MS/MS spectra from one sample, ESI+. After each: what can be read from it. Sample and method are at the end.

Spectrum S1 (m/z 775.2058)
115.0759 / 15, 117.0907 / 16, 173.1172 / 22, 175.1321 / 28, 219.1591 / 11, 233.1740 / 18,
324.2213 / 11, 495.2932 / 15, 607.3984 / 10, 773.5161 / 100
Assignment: Fragments with one fitting formula: 115.0759 C6H11O2+. RT = 663 s

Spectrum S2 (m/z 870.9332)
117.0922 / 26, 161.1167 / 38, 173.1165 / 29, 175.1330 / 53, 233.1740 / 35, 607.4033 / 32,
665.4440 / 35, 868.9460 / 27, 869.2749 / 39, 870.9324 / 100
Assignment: Unassigned. RT = 664 s

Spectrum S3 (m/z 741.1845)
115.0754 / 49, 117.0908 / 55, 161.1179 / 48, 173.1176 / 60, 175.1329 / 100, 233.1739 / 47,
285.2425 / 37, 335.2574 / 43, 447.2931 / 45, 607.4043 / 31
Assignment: Ranked ion formulas (unconfirmed): C32H37O20+ 0.14. RT = 656 s

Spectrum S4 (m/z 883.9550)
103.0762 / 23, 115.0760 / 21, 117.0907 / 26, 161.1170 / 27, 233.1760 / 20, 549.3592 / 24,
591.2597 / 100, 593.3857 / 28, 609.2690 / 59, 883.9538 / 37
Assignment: Fragments with one fitting formula: 115.0760 C6H11O2+, 103.0762 C5H11O2+. RT = 663 s

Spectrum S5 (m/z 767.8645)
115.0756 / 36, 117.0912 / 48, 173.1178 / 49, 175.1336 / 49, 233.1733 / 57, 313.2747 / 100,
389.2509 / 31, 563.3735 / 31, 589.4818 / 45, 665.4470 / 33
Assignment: Unknown. RT = 672 s

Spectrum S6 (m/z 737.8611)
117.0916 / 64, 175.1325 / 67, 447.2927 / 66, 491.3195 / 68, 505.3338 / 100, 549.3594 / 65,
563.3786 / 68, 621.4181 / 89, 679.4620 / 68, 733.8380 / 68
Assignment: Fragments with one fitting formula: 117.0916 C6H13O2+. RT = 669 s

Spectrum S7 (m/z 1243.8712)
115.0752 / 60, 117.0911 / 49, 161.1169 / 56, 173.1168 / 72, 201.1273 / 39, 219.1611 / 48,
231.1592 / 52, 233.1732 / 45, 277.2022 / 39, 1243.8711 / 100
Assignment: No confident match or formula. RT = 657 s

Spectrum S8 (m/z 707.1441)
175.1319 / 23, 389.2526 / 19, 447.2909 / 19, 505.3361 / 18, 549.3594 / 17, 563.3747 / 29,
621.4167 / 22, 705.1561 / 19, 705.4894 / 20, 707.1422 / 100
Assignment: Unknown. RT = 662 s

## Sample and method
Sample origin: Cyanobacteria
Acquired on: maXis
Project: Cyanobacteria Plate 32 33 34
